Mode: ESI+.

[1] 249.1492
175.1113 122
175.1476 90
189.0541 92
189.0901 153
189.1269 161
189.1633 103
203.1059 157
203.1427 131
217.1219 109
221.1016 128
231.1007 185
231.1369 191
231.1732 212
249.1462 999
Ion C15H21O3+, likely [M+H]+ of C15H20O3; structure open. Elutes at 0.4 min.
Annotated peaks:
  175.1113 C12H15O+
  175.1476 C13H19+
  189.0901 C12H13O2+
  189.1269 C13H17O+
  203.1059 C13H15O2+
  203.1427 C14H19O+
  217.1219 C14H17O2+
  231.1369 C15H19O2+
  249.1462 C15H21O3+ (precursor)

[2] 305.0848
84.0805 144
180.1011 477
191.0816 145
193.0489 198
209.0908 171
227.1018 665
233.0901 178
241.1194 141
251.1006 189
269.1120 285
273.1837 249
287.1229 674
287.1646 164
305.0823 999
Small ions: 84.0805 C5H10N+. Often a marker: 84.0805 (lysine or pipecolate immonium); isomers are possible. Elutes at 0.6 min.

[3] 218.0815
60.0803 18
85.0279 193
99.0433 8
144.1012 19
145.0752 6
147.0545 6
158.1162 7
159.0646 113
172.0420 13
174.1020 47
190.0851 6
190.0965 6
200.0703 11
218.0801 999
Tentative composition C12H12NO3+. Elutes at 1.0 min.
Annotated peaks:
  85.0279 C4H5O2+
  99.0433 C5H7O2+
  200.0703 C12H10NO2+
  218.0801 C12H12NO3+ (precursor)

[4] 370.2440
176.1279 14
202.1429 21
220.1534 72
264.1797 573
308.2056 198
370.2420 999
Likely OCCOCCOCCN(CCOCCO)CCOCCOCCO (C16H35NO8, [M+H]+). Class: Benzene and substituted derivatives. Elutes at 1.7 min.
Candidates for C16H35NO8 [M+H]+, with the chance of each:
  OCCOCCOCCN(CCOCCO)CCOCCOCCO: 72%
  something else: 28%
Annotated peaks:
  220.1534 C10H22NO4+
  264.1797 C12H26NO5+ (piece *CCN(CCOCCO)CCOCCOCCO)
  308.2056 C14H30NO6+
  370.2420 C16H36NO8+ (precursor)

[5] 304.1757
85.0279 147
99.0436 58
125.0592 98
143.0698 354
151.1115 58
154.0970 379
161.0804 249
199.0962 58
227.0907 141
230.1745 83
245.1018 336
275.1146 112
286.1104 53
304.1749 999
Composition C14H26NO6+; not identified further. Elutes at 2.4 min.
Annotated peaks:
  85.0279 C4H5O2+
  99.0436 C5H7O2+
  125.0592 C7H9O2+
  143.0698 C7H11O3+
  151.1115 C10H15O+
  161.0804 C7H13O4+
  199.0962 C10H15O4+
  227.0907 C11H15O5+
  230.1745 C12H24NO3+
  245.1018 C11H17O6+
  304.1749 C14H26NO6+ (precursor)

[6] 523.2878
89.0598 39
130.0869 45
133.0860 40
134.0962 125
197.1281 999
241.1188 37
Formula candidates: C23H43N2O11+, score 0.16. Small ions: 134.0962 C9H12N+. Elutes at 2.6 min.

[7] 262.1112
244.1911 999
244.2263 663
Composition C11H20NO4S+; not identified further. This scan alone may not settle the call. Elutes at 3.0 min.

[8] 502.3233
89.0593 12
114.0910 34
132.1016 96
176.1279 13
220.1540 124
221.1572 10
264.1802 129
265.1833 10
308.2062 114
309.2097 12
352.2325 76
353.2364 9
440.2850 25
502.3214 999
Tentative composition C22H48NO11+. Elutes at 3.1 min.
Candidates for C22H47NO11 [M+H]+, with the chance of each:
  OCCOCCOCCOCCNCCOCCOCCOCCOCCOCCOCCO: 9%
  OCCOCCOCCOCCOCCNCCOCCOCCOCCOCCOCCO: 7%
  OCCOCCOCCOCCOCCN(CCO)CCOCCOCCOCCOCCO (in silico): 3%
  OCCOCCOCCOCCN(CCOCCOCCO)CCOCCOCCOCCO (in silico): 3%
  something else: 78%
Annotated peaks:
  89.0593 C4H9O2+
  114.0910 C6H12NO+
  132.1016 C6H14NO2+
  176.1279 C8H18NO3+
  220.1540 C10H22NO4+
  264.1802 C12H26NO5+
  308.2062 C14H30NO6+
  352.2325 C16H34NO7+
  440.2850 C20H42NO9+
  502.3214 C22H48NO11+ (precursor)

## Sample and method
Source given for the study: environmental samples
Mass spectrometer: LTQ Orbitrap Elite
Sample: extract: PPL solid-phase extraction; method: LC-MS/MS positive mode, LTQ Orbitrap Elite; setting: river water (Tijuana River); material: seawater or river water; site: Tijuana River; latitude and longitude as deposited: 32.55 N, 117.08 W
Title: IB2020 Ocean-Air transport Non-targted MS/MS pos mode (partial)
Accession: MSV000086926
